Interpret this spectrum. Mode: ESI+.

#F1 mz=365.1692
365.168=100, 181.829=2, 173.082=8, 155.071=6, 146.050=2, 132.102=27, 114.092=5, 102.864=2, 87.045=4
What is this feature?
Tentative formulas, best first: C18H25N2O6+ (77% of fragment height). Low-mass fragments fit 87.045 C4H7O2+. tR 78 s.

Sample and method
Source: Homo sapiens
Instrument: Q Exactive
Preparation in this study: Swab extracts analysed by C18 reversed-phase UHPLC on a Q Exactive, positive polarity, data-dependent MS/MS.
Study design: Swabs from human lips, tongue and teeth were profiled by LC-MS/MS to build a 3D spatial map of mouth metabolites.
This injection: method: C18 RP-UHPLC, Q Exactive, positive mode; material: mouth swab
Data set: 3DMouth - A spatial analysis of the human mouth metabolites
